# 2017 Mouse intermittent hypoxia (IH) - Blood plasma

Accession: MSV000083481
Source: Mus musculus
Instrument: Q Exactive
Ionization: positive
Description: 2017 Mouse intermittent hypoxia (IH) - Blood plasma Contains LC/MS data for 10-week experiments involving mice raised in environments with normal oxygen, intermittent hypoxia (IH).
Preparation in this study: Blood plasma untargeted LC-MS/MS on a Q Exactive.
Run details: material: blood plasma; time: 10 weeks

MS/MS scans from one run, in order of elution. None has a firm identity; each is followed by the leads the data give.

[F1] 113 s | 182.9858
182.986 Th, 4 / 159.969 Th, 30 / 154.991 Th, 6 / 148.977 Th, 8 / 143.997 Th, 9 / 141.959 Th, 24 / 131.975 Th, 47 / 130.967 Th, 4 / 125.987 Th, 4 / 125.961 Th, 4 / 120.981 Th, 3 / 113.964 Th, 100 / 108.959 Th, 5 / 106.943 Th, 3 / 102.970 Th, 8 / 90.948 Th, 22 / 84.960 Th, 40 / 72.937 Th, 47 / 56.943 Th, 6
Likely inorganic or metal-containing ion. (p = 0.80)

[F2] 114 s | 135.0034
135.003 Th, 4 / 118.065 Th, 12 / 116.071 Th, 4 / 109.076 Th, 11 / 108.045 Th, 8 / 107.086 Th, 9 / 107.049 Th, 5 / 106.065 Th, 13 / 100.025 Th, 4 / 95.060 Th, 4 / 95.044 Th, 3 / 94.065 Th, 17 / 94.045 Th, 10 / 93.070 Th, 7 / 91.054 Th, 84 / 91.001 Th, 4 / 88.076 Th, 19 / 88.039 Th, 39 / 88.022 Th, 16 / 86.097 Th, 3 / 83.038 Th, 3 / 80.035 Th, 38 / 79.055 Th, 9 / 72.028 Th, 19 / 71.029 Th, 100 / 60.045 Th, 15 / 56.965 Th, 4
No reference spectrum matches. No confident formula.

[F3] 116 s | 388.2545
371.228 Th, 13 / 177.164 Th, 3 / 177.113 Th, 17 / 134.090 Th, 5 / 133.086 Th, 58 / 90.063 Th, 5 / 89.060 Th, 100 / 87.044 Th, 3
Likely Octaethylene glycol, OCCOCCOCCOCCOCCOCCOCCOCCO (C16H34O9, [M+NH4]+). Likely class: Organooxygen compounds. (p = 0.89).
Ranked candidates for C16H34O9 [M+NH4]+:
  Octaethylene glycol, OCCOCCOCCOCCOCCOCCOCCOCCO: 89%
  other: 11%
Fragment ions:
  371.228 C16H35O9+
  177.113 C8H17O4+ from *CCOCCOCCOCCO
  133.086 C6H13O3+ from *CCOCCOCCO
  89.060 C4H9O2+ from *CCOCCO

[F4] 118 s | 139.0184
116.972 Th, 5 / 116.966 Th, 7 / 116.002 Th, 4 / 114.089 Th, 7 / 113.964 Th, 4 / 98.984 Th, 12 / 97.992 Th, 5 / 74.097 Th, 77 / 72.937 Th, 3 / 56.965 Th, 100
Likely inorganic or metal-containing ion. This scan alone may not settle the call. (p = 0.78)

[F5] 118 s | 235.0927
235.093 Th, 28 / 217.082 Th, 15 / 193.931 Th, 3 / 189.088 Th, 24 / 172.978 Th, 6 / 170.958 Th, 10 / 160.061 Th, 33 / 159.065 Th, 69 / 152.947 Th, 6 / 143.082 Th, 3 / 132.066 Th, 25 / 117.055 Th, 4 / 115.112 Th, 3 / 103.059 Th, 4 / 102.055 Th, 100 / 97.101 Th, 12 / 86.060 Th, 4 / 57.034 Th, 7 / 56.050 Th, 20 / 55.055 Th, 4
Tentatively Ethylenediaminetriacetic acid, O=C(O)CNCCN(CC(=O)O)CC(=O)O or a related isomer (C8H14N2O6, [M+H]+). (p = 0.50).
Ranked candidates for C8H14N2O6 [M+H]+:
  Ethylenediaminetriacetic acid, O=C(O)CNCCN(CC(=O)O)CC(=O)O: 39%
  other: 61%
Fragment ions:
  235.093 precursor
  217.082 C8H13N2O5+
  189.088 C7H13N2O4+
  160.061 C6H10NO4+
  159.065 C7H11O4+
  132.066 C5H10NO3+
  102.055 C4H8NO2+
  97.101 C7H13+
  86.060 C4H8NO+
  57.034 C3H5O+
  56.050 C3H6N+
  55.055 C4H7+

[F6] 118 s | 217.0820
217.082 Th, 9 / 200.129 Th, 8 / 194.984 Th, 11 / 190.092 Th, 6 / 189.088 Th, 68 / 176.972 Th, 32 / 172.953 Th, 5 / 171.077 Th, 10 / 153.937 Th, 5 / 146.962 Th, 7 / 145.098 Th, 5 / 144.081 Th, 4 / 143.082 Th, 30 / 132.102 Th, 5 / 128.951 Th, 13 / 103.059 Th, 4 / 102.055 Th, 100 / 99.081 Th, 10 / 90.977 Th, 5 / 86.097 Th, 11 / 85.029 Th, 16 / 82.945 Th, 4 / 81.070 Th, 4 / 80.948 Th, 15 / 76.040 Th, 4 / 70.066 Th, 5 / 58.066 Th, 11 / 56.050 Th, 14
Likely formula C8H12N2O5 ([M+H]+, ion C8H13N2O5+). Likely class: Carboxylic acids and derivatives. (p = 0.81).
Ranked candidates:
  2-[4-(carboxymethyl)-3-oxopiperazin-1-yl]acetic acid, O=C(O)CN1CCN(CC(=O)O)C(=O)C1 as [M+H]+: 19%
  Ethylenediaminetriacetic acid, O=C(O)CNCCN(CC(=O)O)CC(=O)O as [M+H-H2O]+: 7%
  other: 74%
Fragment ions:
  217.082 precursor
  189.088 C7H13N2O4+
  171.077 C7H11N2O3+
  145.098 C6H13N2O2+
  143.082 C6H11N2O2+
  102.055 C4H8NO2+
  99.081 C6H11O+
  86.097 C5H12N+
  85.029 C4H5O2+
  70.066 C4H8N+
  58.066 C3H8N+
  56.050 C3H6N+

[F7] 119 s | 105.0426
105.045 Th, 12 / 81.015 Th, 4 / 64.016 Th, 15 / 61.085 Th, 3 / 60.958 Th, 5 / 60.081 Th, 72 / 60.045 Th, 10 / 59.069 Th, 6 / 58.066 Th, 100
The ion is C4H6N2Na+. This ion alone may not settle the call.

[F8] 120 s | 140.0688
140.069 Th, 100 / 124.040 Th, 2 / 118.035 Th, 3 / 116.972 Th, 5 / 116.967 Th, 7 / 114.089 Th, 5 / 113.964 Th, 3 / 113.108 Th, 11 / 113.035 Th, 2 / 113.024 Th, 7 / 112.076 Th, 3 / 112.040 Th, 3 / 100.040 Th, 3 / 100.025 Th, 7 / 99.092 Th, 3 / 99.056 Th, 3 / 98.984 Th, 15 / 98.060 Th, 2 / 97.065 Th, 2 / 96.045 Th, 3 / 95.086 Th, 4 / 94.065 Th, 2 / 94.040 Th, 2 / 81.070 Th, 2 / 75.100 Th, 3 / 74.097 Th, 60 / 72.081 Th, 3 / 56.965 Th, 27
Tentative composition C5H11NNaO2+. This ion alone may not settle the call. Much of the strong signal is not assigned to this ion.

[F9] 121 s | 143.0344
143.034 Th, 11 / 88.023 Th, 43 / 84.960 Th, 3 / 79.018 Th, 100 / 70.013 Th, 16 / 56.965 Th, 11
Tentative composition C6H7O4+. This scan alone may not settle the call. (p = 0.60).
Fragment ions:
  143.034 precursor
  79.018 C5H3O+

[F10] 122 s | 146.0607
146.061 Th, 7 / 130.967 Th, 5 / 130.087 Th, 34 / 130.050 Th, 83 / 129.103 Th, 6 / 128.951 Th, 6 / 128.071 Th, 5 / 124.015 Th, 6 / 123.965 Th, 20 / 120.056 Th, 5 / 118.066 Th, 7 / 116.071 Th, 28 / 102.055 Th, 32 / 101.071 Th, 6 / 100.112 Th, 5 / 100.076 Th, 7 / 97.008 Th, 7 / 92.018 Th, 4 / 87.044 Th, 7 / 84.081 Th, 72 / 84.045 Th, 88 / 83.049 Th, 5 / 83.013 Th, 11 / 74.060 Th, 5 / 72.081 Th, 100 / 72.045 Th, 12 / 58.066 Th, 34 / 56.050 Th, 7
Tentative composition C9H8NO+. The call may need more than this one scan. Much of the strong signal is not assigned to this ion.

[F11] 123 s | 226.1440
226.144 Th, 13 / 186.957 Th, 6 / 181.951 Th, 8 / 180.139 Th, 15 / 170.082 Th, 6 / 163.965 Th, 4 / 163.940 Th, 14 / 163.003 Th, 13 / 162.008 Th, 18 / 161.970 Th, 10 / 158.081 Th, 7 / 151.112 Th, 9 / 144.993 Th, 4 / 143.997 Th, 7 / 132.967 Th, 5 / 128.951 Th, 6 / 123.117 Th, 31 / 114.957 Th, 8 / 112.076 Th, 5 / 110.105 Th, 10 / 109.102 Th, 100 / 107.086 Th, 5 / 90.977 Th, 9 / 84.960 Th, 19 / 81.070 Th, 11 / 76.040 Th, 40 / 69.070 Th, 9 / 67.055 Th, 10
Likely formula C12H19NO3 ([M+H]+, ion C12H20NO3+). (p = 0.74).
Fragment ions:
  226.144 precursor
  180.139 C11H18NO+
  170.082 C8H12NO3+
  158.081 C7H12NO3+
  151.112 C10H15O+
  123.117 C9H15+
  112.076 C6H10NO+
  109.102 C8H13+
  107.086 C8H11+
  81.070 C6H9+
  76.040 C2H6NO2+
  69.070 C5H9+
  67.055 C5H7+

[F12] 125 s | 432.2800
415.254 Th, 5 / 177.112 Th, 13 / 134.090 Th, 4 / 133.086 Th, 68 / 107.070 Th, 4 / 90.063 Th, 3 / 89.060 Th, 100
Likely Nonaethylene glycol, OCCOCCOCCOCCOCCOCCOCCOCCOCCO (C18H38O10, [M+NH4]+). (p = 0.86).
Ranked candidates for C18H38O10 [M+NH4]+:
  Nonaethylene glycol, OCCOCCOCCOCCOCCOCCOCCOCCOCCO: 86%
  other: 14%
Fragment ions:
  415.254 C18H39O10+
  177.112 C8H17O4+ from *CCOCCOCCOCCO
  133.086 C6H13O3+ from *CCOCCOCCO
  89.060 C4H9O2+ from *CCOCCO

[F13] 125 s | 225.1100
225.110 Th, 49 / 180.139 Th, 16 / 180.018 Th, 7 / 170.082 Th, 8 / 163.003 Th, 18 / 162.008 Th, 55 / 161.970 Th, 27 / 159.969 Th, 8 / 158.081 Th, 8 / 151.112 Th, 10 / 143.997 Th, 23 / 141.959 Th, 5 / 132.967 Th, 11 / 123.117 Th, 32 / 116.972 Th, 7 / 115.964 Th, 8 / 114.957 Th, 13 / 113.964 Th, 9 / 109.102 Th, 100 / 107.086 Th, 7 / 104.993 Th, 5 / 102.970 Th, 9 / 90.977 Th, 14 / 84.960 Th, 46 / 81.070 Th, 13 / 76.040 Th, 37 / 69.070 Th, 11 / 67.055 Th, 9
The ion is C10H18NaO4+. This ion alone may not settle the call. Much of the strong signal is not assigned to this ion.

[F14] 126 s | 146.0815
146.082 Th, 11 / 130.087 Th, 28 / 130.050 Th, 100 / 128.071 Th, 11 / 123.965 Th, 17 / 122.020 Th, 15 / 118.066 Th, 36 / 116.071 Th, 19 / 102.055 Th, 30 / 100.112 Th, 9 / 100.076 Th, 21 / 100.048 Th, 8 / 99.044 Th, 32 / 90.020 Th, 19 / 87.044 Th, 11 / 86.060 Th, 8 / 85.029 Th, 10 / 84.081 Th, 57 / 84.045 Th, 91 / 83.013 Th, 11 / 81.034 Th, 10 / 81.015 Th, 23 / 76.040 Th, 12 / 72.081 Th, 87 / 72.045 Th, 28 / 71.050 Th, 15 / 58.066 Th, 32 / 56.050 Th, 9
Likely formula C6H11NO3 ([M+H]+, ion C6H12NO3+). (p = 0.89).
Fragment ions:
  146.082 precursor
  130.050 C5H8NO3+
  128.071 C6H10NO2+
  116.071 C5H10NO2+
  102.055 C4H8NO2+
  100.076 C5H10NO+
  99.044 C5H7O2+
  90.020 C2H4NO3+
  87.044 C4H7O2+
  86.060 C4H8NO+
  85.029 C4H5O2+
  84.081 C5H10N+
  84.045 C4H6NO+
  83.013 C4H3O2+
  81.034 C5H5O+
  76.040 C2H6NO2+
  72.081 C4H10N+
  72.045 C3H6NO+
  71.050 C4H7O+
  58.066 C3H8N+
  56.050 C3H6N+

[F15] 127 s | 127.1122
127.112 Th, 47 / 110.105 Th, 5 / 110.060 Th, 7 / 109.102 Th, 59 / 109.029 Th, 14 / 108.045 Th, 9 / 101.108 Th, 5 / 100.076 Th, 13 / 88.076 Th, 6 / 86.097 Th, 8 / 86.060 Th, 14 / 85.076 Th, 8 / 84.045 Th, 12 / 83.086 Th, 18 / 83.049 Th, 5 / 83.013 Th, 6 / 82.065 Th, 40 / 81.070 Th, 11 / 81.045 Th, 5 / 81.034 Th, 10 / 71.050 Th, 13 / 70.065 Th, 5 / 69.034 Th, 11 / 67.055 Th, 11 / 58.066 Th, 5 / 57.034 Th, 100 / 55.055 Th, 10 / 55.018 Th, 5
Likely formula C8H14O ([M+H]+, ion C8H15O+). (p = 0.73).
Ranked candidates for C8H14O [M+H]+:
  octenal, CCCCCC=CC=O: 47%
  Oct-1-en-3-one, C=CC(=O)CCCCC: 5%
  5-methylhept-2-enal, CCC(C)CC=CC=O: 4%
  4-ethylhex-2-enal, CCC(C=CC=O)CC: 3%
  other: 41%
Fragment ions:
  127.112 precursor
  109.102 C8H13+
  83.086 C6H11+
  83.049 C5H7O+
  81.070 C6H9+
  71.050 C4H7O+
  69.034 C4H5O+
  67.055 C5H7+
  57.034 C3H5O+
  55.055 C4H7+
  55.018 C3H3O+

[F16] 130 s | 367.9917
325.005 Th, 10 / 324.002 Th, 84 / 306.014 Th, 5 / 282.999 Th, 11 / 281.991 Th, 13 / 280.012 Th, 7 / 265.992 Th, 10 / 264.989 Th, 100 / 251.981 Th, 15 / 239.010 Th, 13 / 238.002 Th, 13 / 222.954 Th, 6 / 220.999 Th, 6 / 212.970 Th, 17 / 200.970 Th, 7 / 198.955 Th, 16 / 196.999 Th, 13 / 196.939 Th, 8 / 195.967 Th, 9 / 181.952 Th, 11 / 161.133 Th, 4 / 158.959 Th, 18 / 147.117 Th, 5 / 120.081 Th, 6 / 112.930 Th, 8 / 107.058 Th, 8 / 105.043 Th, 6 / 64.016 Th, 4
Likely iron adduct ion: FeC9H14NO11+. This scan alone may not settle the call. (p = 0.77)

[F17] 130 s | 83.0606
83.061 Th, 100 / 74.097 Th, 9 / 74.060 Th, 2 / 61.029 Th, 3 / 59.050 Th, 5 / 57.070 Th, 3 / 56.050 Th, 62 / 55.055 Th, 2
[M+H]+ of C4H6N2; best candidate, uncertain: Fomepizole, Cc1cn[nH]c1. Likely class: Azoles. (p = 0.62).
Ranked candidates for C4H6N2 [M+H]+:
  Fomepizole, Cc1cn[nH]c1: 62%
  4-methylimidazole, Cc1cnc[nH]1: 6%
  other: 32%
Fragment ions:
  83.061 precursor
  56.050 C3H6N+

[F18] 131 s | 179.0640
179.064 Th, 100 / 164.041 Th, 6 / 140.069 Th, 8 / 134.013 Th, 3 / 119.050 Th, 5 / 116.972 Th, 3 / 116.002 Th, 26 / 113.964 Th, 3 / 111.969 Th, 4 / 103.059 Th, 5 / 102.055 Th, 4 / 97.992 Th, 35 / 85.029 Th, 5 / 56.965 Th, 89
Tentative composition C9H11N2S+. The call may need more than this one scan. Much of the strong signal is not assigned to this ion.

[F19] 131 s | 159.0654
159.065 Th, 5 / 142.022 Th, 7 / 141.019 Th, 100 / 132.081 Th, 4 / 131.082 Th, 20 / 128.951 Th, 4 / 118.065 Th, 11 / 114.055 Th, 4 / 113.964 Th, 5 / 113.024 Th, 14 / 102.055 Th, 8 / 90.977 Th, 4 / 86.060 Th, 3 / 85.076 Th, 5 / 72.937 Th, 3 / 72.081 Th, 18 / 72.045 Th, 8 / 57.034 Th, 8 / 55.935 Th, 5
The ion is C7H11O4+. Possibly formed in the source. Much of the strong signal is not assigned to this ion.
